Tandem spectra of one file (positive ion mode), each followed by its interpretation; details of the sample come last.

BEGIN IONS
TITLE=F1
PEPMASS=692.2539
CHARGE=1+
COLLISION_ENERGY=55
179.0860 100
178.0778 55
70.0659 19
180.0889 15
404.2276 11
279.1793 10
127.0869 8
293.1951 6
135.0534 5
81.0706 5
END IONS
By mass alone: 127.0869 C6H11N2O+, 70.0659 C4H8N+. Often a marker: 70.0659 (proline immonium); isomers are possible. No formula scored well. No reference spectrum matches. Retention 7.5 min.

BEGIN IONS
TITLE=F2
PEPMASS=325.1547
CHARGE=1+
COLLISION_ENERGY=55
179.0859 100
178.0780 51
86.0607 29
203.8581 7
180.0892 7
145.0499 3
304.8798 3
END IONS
Likely formula C19H20N2O3 ([M+H]+, ion C19H21N2O3+). Class: Fluorenes. Estimated probability 0.84. Retention 7.5 min.
Peaks:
86.0607 C4H8NO+
178.0780 C14H10+•
179.0859 C14H11+ (loss of C5H10N2O3)

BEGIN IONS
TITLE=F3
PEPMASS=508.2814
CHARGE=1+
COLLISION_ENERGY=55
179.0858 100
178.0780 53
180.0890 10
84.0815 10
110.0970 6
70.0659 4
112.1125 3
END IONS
By mass alone: 110.0970 C7H12N+, 84.0815 C5H10N+. No formula scored well. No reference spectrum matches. Retention 7.6 min.

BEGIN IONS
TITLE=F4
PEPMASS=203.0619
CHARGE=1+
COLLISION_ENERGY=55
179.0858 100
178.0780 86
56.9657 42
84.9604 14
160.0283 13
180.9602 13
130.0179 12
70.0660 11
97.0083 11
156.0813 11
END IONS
By mass alone: 70.0660 C4H8N+. No formula scored well. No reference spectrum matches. The spectrum may be mixed. Retention 7.6 min.

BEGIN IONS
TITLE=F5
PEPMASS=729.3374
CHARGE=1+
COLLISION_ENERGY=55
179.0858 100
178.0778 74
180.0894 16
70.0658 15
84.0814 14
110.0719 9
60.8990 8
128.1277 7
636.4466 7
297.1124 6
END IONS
Ranked ion formulas (unconfirmed): C34H46FN8O9+ 0.86. If right, neutral C34H45FN8O9, [M+H]+. If C34H46FN8O9+: fragments: 297.1124 C11H14FN6O3+, 179.0858 C14H11+, 178.0778 C9H9FN3+, 110.0719 C5H8N3+, 84.0814 C5H10N+, 70.0658 C4H8N+. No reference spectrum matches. Retention 7.6 min.

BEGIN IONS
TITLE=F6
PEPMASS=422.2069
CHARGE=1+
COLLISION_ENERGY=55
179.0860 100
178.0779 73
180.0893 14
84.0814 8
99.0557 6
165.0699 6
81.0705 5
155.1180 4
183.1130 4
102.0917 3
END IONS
By mass alone: 99.0557 C4H7N2O+, 84.0814 C5H10N+. Ranked ion formulas (unconfirmed): C16H32N5O6S+ 0.17. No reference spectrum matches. Retention 7.9 min.

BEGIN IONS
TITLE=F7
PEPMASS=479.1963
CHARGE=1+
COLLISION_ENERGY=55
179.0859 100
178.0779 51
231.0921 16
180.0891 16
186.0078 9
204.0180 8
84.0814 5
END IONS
Ion formula probably C30H27N2O4+. Estimated probability 0.51. Retention 8.2 min.
Peaks:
84.0814 C5H10N+
178.0779 C14H10+•
179.0859 C14H11+
231.0921 C16H11N2+

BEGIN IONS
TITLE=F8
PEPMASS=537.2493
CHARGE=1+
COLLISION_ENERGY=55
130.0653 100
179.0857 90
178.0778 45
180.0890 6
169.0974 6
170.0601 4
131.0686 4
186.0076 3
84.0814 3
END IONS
By mass alone: 130.0653 C9H8N+. Often a marker: 130.0653 (indole methylene); isomers are possible. No formula scored well. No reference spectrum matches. Retention 8.2 min.

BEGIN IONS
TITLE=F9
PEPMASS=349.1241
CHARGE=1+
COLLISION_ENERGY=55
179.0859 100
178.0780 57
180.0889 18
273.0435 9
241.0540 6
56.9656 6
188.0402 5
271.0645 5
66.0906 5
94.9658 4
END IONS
Likely formula C19H19NO4 ([M+Na]+, ion C19H19NNaO4+). The selected precursor is its M+1 isotope peak. Estimated probability 0.77. Retention 8.3 min.

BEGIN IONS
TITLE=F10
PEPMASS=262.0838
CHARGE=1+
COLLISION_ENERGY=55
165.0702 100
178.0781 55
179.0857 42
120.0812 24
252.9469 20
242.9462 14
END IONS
Likely formula C15H13NO2 ([M+Na]+, ion C15H13NNaO2+). Another ion of the same compound would help confirm this. Estimated probability 0.73. Retention 8.3 min.
Peaks:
120.0812 C8H10N+ (loss of C7H3NaO2)
165.0702 C13H9+ (loss of C2H4NNaO2)
178.0781 C14H10+•
179.0857 C14H11+ (loss of CH2NNaO2)

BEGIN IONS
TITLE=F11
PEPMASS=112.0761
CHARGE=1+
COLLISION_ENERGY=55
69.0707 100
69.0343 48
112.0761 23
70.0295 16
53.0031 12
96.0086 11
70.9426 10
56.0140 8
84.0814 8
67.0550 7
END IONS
Precursor loses C3H6 to 70.0295, HNCO to 69.0707, C3H9N to 53.0031. By mass alone: 84.0814 C5H10N+, 70.0295 C3H4NO+, 69.0707 C5H9+, 69.0343 C4H5O+, 67.0550 C5H7+. No formula scored well. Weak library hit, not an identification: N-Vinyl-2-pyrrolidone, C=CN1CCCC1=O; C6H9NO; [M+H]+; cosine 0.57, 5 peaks. Retention 8.3 min.

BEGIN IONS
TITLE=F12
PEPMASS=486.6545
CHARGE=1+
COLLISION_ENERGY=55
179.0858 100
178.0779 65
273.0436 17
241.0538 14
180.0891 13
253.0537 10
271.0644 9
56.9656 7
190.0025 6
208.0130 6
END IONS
Likely multiply charged ion. Another ion of the same compound would help confirm this. Estimated probability 0.90. Retention 8.3 min.

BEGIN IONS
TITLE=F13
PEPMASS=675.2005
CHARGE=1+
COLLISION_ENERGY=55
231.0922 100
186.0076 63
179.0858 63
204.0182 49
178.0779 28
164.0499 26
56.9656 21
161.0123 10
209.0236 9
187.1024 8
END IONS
No formula scored well. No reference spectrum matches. Retention 8.3 min.

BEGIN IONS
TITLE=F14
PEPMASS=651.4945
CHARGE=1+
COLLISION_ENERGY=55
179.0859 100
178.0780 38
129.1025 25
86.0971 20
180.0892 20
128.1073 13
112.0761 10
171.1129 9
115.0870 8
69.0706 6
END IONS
By mass alone: 129.1025 C6H13N2O+, 128.1073 C7H14NO+, 115.0870 C5H11N2O+, 112.0761 C6H10NO+, 86.0971 C5H12N+, 69.0706 C5H9+. Often a marker: 86.0971 (leucine or isoleucine immonium); isomers are possible. No formula scored well. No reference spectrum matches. The spectrum may be mixed. Retention 8.4 min.

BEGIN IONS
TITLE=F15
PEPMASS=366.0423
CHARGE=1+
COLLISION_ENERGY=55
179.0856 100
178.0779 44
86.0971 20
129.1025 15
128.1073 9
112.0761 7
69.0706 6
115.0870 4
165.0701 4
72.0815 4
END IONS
By mass alone: 129.1025 C6H13N2O+, 128.1073 C7H14NO+, 112.0761 C6H10NO+, 86.0971 C5H12N+, 69.0706 C5H9+. Often a marker: 86.0971 (leucine or isoleucine immonium); isomers are possible. Ranked ion formulas (unconfirmed): C11H16N3O7S2+ 0.36. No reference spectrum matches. The spectrum may be mixed. Retention 8.5 min.

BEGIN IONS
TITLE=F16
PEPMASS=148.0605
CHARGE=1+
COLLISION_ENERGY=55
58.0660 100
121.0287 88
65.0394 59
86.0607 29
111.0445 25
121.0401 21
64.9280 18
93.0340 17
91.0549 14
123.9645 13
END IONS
Likely formula C5H9NO4 ([M+H]+, ion C5H10NO4+). Retention 8.8 min.

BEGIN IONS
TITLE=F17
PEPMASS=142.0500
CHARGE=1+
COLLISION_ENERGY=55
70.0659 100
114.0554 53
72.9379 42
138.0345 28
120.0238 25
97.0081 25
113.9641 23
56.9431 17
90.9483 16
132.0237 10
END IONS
Ion formula C6H8NO3+; adduct and structure open. Much of the strong signal is not assigned to this ion. Retention 8.8 min.

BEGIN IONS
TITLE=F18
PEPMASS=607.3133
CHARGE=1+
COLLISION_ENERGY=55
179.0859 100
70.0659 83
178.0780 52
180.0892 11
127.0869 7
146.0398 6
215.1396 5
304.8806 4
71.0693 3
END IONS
By mass alone: 127.0869 C6H11N2O+, 70.0659 C4H8N+. Often a marker: 70.0659 (proline immonium); isomers are possible. No formula scored well. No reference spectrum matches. Retention 8.9 min.

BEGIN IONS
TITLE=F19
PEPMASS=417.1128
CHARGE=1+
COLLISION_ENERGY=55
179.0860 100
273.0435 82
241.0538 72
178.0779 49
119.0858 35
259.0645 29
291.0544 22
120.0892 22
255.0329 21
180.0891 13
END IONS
By mass alone: 119.0858 C9H11+. No formula scored well. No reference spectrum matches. Retention 9.0 min.

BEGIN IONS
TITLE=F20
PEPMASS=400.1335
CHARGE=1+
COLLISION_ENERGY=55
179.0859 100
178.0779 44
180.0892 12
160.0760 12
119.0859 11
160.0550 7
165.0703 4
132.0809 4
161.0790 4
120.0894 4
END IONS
By mass alone: 160.0760 C10H10NO+, 119.0859 C9H11+. No formula scored well. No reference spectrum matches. Retention 9.3 min.

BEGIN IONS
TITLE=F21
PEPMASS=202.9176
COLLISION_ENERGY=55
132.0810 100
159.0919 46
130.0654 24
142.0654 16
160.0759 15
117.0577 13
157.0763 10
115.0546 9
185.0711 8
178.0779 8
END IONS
No formula scored well. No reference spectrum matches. The spectrum may be mixed. Retention 9.4 min.

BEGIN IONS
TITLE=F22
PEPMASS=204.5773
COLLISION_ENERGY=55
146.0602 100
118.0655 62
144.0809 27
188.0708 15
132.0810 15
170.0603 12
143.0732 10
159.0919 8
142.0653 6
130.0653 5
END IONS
No formula scored well. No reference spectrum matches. The spectrum may be mixed. Retention 9.4 min.

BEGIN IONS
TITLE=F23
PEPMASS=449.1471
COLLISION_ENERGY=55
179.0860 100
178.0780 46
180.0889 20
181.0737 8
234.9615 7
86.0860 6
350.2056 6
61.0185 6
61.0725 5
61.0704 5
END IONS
Likely O=C(NC(Cc1c[nH]c2ccccc12)C(=O)O)OCC1c2ccccc2-c2ccccc21 (C26H22N2O4, [M+Na]+). Another ion of the same compound would help confirm this. Estimated probability 0.84. Retention 9.5 min.
Peaks:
178.0780 C14H10+•
179.0860 C14H11+ (piece *CC1c2ccccc2-c2ccccc21)
181.0737 C10H10N2Na+

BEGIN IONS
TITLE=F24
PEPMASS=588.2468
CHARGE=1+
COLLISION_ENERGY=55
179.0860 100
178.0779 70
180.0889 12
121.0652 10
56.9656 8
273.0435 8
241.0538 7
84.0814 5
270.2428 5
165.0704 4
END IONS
Ion formula probably C31H39KN3O6+. Another ion of the same compound would help confirm this. Estimated probability 0.73. Retention 9.6 min.
Peaks:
84.0814 C5H10N+
121.0652 C8H9O+
178.0779 C14H10+•
179.0860 C14H11+
273.0435 C15H10KN2O+

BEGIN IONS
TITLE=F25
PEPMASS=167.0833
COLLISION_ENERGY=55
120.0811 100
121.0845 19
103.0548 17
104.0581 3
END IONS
By mass alone: 120.0811 C8H10N+, 103.0548 C8H7+. Often a marker: 120.0811 (phenylalanine immonium); isomers are possible. No formula scored well. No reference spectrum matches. The spectrum may be mixed. Retention 9.7 min.

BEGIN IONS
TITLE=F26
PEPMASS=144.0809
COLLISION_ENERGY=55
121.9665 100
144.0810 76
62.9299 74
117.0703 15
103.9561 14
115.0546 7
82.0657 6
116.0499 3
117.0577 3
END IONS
Ion formula C10H10N+; adduct and structure open. A better scan would help confirm this. Much of the strong signal is not assigned to this ion. Retention 9.8 min.

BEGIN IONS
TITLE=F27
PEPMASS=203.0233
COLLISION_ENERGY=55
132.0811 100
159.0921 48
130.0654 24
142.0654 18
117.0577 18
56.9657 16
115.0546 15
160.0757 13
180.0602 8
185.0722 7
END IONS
Precursor loses C6H10O4 to 56.9657. No formula scored well. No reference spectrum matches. Retention 9.8 min.

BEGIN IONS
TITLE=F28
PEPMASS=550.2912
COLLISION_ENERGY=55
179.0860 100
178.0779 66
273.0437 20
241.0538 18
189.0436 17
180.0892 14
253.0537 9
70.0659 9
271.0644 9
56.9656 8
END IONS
Ion formula probably C31H40N3O6+. Estimated probability 0.84. The spectrum may be mixed. Retention 9.8 min.
Peaks:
70.0659 C4H8N+
178.0779 C14H10+•
179.0860 C14H11+
189.0436 C10H7NO3+•

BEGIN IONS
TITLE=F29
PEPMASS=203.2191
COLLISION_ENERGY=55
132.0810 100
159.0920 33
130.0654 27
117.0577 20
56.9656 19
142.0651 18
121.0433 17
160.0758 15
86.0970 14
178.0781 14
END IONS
No formula scored well. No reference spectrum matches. Retention 9.8 min.

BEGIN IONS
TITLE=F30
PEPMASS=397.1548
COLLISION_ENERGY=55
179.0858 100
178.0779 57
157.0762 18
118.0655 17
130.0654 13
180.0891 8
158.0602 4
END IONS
Likely formula C25H20N2O3 ([M+H]+, ion C25H21N2O3+). Estimated probability 0.88. Retention 9.8 min.
Peaks:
118.0655 C8H8N+
130.0654 C9H8N+
157.0762 C10H9N2+
158.0602 C10H8NO+
178.0779 C14H10+•
179.0858 C14H11+
Chance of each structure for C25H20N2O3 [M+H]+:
0.19 O=C(NCC(=O)c1c[nH]c2ccccc12)OCC1c2ccccc2-c2ccccc21 (in silico)
0.81 none of these

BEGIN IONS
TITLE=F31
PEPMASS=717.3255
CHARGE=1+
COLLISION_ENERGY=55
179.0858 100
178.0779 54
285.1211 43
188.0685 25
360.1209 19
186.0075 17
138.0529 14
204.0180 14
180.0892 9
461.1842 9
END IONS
No formula scored well. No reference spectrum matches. Retention 9.9 min.

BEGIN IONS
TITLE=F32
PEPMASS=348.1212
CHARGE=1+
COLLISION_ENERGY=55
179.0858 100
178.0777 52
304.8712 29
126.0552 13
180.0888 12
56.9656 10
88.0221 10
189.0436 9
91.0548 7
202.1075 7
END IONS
Likely formula C19H19NO4 ([M+Na]+, ion C19H19NNaO4+). Class: Fluorenes. Estimated probability 0.79. Retention 9.9 min.
Peaks:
91.0548 C7H7+
126.0552 C6H8NO2+
178.0777 C14H10+•
179.0858 C14H11+ (loss of C5H8NNaO4)
Chance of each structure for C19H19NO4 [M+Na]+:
0.19 Fmoc-N-Me-Ala-OH, CC(C(=O)O)N(C)C(=O)OCC1c2ccccc2-c2ccccc21
0.10 Fmoc-Abu-OH, CCC(NC(=O)OCC1c2ccccc2-c2ccccc21)C(=O)O
0.08 3-(9H-fluoren-9-ylmethoxycarbonylamino)butanoic acid, CC(CC(=O)O)NC(=O)OCC1c2ccccc2-c2ccccc21
0.08 Fmoc-GABA-OH, O=C(O)CCCNC(=O)OCC1c2ccccc2-c2ccccc21
0.06 COC(=O)C(C)NC(=O)OCC1c2ccccc2-c2ccccc21
0.49 none of these

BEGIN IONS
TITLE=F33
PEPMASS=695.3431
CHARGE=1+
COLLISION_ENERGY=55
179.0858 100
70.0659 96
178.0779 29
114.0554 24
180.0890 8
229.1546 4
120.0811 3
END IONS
By mass alone: 114.0554 C5H8NO2+, 70.0659 C4H8N+. Often a marker: 70.0659 (proline immonium); isomers are possible. No formula scored well. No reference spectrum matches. Retention 9.9 min.

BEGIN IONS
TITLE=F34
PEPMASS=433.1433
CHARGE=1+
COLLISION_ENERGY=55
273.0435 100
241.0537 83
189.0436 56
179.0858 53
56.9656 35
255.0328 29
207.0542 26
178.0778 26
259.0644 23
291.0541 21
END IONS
Ranked ion formulas (unconfirmed): C21H25N2O6S+ 0.49. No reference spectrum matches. Retention 10.0 min.

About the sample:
Sample origin: Bacteroides fragilis
Mass spectrometer: Thermo Q-Exactive HF
Material: microbial cells
Strain: ATCC 25285
Treatment: 13C-labelled inulin tracer
Time: 24 h
Method: Fmoc-derivatization-LC-HRMS
Sample: sample source: Bacteroides fragilis cells
Study: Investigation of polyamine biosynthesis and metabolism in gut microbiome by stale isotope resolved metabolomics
